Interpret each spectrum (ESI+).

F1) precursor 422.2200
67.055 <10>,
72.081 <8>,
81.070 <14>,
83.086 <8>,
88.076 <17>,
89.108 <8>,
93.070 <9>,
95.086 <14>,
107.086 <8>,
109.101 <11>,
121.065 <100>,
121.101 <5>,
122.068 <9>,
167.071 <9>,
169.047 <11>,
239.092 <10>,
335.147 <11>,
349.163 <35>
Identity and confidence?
Low-mass fragments fit 95.086 C7H11+, 88.076 C4H10NO+, 81.070 C6H9+. Elutes at 4.5 min.

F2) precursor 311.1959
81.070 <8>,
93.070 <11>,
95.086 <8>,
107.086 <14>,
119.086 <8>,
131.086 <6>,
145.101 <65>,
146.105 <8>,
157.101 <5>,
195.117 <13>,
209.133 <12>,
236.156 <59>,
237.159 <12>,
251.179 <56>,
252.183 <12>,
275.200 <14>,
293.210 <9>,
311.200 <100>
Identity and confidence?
Low-mass fragments fit 145.101 C11H13+, 107.086 C8H11+, 93.070 C7H9+. Elutes at 4.5 min.

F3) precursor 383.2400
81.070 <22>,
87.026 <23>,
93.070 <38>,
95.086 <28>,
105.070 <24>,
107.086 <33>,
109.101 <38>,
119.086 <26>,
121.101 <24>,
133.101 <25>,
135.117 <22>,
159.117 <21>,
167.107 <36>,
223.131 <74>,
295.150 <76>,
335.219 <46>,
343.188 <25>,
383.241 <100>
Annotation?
Low-mass fragments fit 109.101 C8H13+, 107.086 C8H11+, 93.070 C7H9+. Elutes at 4.5 min.

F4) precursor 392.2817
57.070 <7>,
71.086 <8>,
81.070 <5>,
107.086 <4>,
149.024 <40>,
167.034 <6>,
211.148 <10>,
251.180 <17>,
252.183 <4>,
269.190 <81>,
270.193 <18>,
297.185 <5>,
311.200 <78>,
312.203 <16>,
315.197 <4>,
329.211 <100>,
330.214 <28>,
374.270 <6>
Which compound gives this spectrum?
C23H38NO4+; most likely C23H34O4 as [M+NH4]+. No structure assigned. (p = 0.81). Elutes at 4.5 min.

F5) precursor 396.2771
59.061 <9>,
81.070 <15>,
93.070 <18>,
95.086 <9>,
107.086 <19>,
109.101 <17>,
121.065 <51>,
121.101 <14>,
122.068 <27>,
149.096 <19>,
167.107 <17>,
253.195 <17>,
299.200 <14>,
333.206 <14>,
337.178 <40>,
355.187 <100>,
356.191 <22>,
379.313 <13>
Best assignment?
Low-mass fragments fit 109.101 C8H13+, 107.086 C8H11+, 93.070 C7H9+. Elutes at 4.5 min.

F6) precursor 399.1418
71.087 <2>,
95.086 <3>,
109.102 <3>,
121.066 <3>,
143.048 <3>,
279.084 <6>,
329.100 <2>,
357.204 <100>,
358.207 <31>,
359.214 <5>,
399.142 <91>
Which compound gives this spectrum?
Best ion formula, uncertain: C20H24NaO7+. Some main peaks are unassigned, so the spectrum may be mixed. Elutes at 4.5 min.

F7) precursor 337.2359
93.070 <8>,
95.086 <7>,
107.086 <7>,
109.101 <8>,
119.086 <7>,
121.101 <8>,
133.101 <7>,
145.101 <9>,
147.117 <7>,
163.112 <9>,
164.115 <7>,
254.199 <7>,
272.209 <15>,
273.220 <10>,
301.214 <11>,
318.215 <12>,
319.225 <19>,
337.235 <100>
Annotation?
Precursor loses H2O to 319.225, 2 H2O to 301.214, CH2O2 + H2O to 273.220. Low-mass fragments fit 145.101 C11H13+, 109.101 C8H13+, 93.070 C7H9+. Elutes at 4.5 min.

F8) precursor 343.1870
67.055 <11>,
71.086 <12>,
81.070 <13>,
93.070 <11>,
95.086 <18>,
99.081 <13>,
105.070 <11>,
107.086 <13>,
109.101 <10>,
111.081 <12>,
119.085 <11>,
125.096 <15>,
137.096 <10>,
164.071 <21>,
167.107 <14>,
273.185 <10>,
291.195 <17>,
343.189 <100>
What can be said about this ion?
Low-mass fragments fit 107.086 C8H11+, 95.086 C7H11+, 81.070 C6H9+. Elutes at 4.5 min.

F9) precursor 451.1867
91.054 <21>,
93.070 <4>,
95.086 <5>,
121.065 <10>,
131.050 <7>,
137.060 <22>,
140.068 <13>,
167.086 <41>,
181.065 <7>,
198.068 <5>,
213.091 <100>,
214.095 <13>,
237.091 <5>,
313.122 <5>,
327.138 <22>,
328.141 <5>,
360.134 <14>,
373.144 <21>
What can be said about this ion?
Low-mass fragments fit 91.054 C7H7+. Often a marker: 91.054 (benzyl or tropylium); isomers are possible. Ranked ion formulas (unconfirmed): C25H27N2O6+ (95% of fragment height). Elutes at 4.5 min.

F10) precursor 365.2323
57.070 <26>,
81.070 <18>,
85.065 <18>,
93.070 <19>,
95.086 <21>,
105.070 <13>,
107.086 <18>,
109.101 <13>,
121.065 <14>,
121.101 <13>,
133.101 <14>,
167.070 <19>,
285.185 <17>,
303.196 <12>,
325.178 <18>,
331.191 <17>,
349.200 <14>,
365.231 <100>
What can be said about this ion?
C21H33O5+; most likely C21H32O5 as [M+H]+. No structure assigned. (p = 0.84). Elutes at 4.5 min.

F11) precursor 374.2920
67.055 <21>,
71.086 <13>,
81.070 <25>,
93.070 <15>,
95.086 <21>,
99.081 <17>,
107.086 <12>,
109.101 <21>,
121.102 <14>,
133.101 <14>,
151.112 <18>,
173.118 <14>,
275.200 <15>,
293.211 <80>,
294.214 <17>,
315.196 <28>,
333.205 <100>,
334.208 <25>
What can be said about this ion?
Best ion formula, uncertain: C20H40NO5+. This ion alone may not settle the call. (p = 0.79). Elutes at 4.5 min.

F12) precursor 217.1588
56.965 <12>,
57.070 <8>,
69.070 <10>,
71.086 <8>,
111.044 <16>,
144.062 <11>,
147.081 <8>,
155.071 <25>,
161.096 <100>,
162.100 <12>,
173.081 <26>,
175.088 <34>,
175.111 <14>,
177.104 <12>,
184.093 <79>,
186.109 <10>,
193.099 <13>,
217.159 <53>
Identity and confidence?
Precursor loses C3H6 to 175.111, C4H8 to 161.096. Ion formula C15H21O+; adduct and structure open. Some main peaks are unassigned, so the spectrum may be mixed. Elutes at 4.5 min.

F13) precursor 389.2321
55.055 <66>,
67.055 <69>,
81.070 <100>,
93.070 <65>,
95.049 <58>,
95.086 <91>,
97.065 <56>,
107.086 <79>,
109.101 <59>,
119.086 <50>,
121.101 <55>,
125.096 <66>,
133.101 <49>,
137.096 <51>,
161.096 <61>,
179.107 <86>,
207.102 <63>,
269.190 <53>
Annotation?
Low-mass fragments fit 107.086 C8H11+, 95.086 C7H11+, 81.070 C6H9+. Ranked ion formulas (unconfirmed): C23H33O5+ (100% of fragment height). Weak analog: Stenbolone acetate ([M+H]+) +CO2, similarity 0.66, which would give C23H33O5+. Elutes at 4.5 min.

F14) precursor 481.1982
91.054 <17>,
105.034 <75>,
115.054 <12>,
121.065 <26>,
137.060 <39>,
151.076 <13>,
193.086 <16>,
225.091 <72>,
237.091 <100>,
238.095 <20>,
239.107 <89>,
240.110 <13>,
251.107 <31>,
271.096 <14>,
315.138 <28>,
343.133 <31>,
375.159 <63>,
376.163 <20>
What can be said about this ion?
C31H29O5+; most likely C31H28O5 as [M+H]+. No structure assigned. (p = 0.77). Elutes at 4.5 min.

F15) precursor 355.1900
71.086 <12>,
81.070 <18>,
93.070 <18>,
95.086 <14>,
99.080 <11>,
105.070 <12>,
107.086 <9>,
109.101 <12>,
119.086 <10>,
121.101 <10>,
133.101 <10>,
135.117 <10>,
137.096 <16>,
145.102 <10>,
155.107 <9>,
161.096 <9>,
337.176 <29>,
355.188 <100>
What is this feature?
Best ion formula, uncertain: C20H28NaO4+. This ion alone may not settle the call. (p = 0.69). Elutes at 4.5 min.

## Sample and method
MS platform: Q Exactive
Material: bedding
Run type: medium control
Study: ONR RatStudy
